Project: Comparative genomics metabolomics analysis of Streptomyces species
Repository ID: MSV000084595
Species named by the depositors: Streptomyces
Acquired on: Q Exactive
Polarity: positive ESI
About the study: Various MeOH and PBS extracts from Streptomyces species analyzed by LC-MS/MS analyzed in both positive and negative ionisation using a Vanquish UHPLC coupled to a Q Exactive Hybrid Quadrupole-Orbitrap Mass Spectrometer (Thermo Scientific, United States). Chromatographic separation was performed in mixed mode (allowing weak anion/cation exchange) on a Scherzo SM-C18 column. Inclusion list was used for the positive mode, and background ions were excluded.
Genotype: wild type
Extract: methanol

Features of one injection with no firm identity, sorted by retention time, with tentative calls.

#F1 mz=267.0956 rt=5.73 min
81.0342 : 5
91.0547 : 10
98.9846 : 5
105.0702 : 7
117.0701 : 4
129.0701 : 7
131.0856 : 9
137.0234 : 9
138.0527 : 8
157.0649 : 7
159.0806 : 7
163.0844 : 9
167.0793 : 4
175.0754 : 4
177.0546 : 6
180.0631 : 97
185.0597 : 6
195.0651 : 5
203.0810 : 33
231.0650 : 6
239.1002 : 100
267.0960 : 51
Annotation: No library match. No confident formula. Precursor loses CO to 239.1002, CH2O2 + H2O to 203.0810. Small ions: 137.0234 C7H5O3+, 129.0701 C10H9+.

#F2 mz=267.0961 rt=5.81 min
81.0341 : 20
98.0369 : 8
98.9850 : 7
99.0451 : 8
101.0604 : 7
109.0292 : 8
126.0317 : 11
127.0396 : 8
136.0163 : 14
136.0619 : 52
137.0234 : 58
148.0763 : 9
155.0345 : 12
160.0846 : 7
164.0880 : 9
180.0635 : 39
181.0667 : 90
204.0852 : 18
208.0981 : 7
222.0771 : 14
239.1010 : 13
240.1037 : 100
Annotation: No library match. No confident formula. Precursor loses CO to 239.1010. Small ions: 155.0345 C7H7O4+, 136.0619 C5H6N5+, 127.0396 C6H7O3+, 81.0341 C5H5O+. Commonly read as 136.0619 (protonated adenine), though other structures fit.

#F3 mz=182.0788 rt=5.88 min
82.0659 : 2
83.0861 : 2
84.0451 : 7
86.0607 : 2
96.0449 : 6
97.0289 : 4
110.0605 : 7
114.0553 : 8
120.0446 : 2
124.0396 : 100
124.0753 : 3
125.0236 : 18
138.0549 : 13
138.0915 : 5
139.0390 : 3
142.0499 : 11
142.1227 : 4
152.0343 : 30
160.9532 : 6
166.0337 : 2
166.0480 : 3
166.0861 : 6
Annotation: Composition C7H13NNaO3+; not identified further. This ion alone may not settle the call.

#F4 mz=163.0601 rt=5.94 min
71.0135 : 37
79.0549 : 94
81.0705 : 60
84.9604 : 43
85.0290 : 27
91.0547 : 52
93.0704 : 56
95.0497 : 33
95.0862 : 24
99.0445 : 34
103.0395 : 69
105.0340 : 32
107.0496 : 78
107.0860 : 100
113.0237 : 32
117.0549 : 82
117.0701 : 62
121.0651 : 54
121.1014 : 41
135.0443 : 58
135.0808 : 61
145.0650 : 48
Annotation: Composition C6H11O5+; not identified further.

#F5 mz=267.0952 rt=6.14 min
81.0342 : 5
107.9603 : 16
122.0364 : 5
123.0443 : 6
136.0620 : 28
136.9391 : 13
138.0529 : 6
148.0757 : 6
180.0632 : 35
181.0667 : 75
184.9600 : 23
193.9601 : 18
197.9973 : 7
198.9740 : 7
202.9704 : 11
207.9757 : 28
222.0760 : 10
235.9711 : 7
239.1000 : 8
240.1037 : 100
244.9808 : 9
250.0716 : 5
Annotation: Composition C10H16N2NaO5+; not identified further. This ion alone may not settle the call. Much of the strong signal is not assigned to this ion.

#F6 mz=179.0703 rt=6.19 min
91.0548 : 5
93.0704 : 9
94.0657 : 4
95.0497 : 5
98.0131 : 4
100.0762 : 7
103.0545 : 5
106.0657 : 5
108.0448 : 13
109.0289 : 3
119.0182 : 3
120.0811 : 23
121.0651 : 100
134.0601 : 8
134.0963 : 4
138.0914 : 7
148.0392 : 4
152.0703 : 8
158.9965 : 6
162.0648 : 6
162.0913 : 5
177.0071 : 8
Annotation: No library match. Ranked ion formulas (unconfirmed): C10H11O3+ (score 0.67, explains 33%). Assuming C10H11O3+: assigned ions: 121.0651 C8H9O+, 103.0545 C8H7+, 95.0497 C6H7O+, 93.0704 C7H9+, 91.0548 C7H7+.

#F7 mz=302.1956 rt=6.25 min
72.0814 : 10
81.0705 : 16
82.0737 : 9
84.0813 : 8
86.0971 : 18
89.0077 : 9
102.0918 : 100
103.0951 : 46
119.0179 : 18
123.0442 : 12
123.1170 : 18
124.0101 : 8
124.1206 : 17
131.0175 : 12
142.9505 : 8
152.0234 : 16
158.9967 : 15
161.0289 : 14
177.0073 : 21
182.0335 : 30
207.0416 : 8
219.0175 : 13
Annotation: Ion formula probably C15H28NO5+.

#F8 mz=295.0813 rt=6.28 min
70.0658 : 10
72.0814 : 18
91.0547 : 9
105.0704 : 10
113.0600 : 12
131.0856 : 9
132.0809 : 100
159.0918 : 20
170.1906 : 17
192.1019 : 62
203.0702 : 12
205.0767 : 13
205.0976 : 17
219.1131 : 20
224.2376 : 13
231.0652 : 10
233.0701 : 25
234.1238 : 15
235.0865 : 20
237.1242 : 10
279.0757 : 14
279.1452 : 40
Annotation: Composition C14H15O7+; not identified further. A better scan would help confirm this. Much of the strong signal is not assigned to this ion.
